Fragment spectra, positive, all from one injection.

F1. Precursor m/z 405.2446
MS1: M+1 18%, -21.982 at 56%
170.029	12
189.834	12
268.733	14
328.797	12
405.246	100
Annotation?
Ion formula probably C18H38NaO8+. This ion alone may not settle the call. RT = 528 s CE 40.

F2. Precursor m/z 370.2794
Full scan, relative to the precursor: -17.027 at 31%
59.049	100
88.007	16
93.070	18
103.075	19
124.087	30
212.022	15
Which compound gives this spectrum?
Unassigned. RT = 544 s CE 40.

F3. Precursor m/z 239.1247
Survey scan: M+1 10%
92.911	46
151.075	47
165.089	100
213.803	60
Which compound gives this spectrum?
Ion formula probably C11H20NaO4+. RT = 569 s CE 40.
Assigned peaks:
- 151.075 = C9H11O2+ (C2H9NaO2 lost)
- 165.089 = C8H14NaO2+ (C3H6O2 lost)

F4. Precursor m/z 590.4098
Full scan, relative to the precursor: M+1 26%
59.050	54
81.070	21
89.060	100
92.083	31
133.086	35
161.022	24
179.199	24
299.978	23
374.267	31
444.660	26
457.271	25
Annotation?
No confident match or formula. RT = 564 s CE 40.

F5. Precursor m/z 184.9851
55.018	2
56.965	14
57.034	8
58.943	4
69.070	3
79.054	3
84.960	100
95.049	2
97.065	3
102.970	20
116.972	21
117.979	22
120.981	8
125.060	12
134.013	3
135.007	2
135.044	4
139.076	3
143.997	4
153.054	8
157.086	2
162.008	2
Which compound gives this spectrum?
Reads as inorganic or metal-containing ion. The spectrum may be mixed. RT = 595 s CE 40.

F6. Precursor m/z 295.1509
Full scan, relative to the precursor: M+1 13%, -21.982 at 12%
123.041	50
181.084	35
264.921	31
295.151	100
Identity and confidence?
Ion formula probably C14H24NaO5+. RT = 582 s CE 40.
Assigned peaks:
- 123.041 = C5H8NaO2+
- 181.084 = C8H14NaO3+
- 295.151 = C14H24NaO5+ precursor

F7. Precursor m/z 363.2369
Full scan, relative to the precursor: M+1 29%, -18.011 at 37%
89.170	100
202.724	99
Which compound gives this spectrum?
Composition C18H35O7+; not identified further. This scan alone may not settle the call. Much of the strong signal is not assigned to this ion. RT = 548 s CE 40.

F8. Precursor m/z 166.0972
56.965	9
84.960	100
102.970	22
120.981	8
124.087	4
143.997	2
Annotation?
Ion formula probably C8H12N3O+. This spectrum alone may not be enough to confirm it. Much of the strong signal is not assigned to this ion. RT = 619 s CE 40.

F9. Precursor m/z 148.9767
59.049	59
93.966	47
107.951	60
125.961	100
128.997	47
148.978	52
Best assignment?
Reads as inorganic or metal-containing ion. The spectrum may be mixed. RT = 577 s CE 40.

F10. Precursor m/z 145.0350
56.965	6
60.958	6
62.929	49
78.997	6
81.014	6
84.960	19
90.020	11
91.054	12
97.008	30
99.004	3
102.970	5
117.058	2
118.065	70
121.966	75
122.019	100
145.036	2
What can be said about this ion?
Unassigned. The spectrum may be mixed. RT = 583 s CE 40.

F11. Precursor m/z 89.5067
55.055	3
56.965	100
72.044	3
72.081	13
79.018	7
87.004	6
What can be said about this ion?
No annotation. RT = 538 s CE 40.

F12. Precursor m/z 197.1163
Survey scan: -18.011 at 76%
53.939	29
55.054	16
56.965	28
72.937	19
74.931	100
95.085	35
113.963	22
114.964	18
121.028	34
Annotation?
Unknown. RT = 548 s CE 40.

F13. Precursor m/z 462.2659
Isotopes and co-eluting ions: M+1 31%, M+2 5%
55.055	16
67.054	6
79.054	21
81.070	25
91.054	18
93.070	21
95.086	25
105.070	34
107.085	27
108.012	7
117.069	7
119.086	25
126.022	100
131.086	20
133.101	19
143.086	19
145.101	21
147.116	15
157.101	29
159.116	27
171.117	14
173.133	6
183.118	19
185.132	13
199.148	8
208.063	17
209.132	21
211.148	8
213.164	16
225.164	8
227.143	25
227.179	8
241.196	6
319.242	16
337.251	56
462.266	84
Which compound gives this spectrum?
Ion formula probably C26H40NO4S+. RT = 599 s CE 40.
Assigned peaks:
- 55.055 = C4H7+
- 67.054 = C5H7+
- 79.054 = C6H7+
- 81.070 = C6H9+
- 91.054 = C7H7+
- 93.070 = C7H9+
- 95.086 = C7H11+
- 105.070 = C8H9+
- 107.085 = C8H11+
- 108.012 = C2H6NO2S+
- 117.069 = C9H9+
- 119.086 = C9H11+
- 126.022 = C2H8NO3S+
- 131.086 = C10H11+
- 133.101 = C10H13+
- 143.086 = C11H11+
- 145.101 = C11H13+
- 147.116 = C11H15+
- 157.101 = C12H13+
- 159.116 = C12H15+
- 171.117 = C13H15+
- 173.133 = C13H17+
- 183.118 = C14H15+
- 185.132 = C14H17+
- 199.148 = C15H19+
- 208.063 = C7H14NO4S+
- 209.132 = C16H17+
- 211.148 = C16H19+
- 213.164 = C16H21+
- 225.164 = C17H21+
- 227.143 = C16H19O+
- 227.179 = C17H23+
- 241.196 = C18H25+
- 319.242 = C24H31+
- 462.266 = C26H40NO4S+ precursor

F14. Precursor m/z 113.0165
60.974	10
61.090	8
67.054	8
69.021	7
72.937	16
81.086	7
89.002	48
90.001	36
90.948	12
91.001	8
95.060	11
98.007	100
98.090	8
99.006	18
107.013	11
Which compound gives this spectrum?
No confident match or formula. The spectrum may be mixed. RT = 577 s CE 40.

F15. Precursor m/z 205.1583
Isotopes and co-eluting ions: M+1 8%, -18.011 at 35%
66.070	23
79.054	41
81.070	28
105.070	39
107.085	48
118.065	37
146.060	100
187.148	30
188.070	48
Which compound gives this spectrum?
Composition C14H21O+; not identified further. This scan alone may not settle the call. Much of the strong signal is not assigned to this ion. RT = 596 s CE 40.

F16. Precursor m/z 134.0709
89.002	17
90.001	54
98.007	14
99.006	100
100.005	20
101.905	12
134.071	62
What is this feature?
Ion formula probably C7H8N3+. This scan alone may not settle the call. Much of the strong signal is not assigned to this ion. RT = 588 s CE 40.

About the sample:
Sample origin: Canis lupus familiaris
MS platform: Thermo Q Exactive Orbitrap
Material: serum
This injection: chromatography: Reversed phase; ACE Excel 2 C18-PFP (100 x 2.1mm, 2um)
Data set: Canine Diabetes - Preliminary Evaluation of Testing Methods
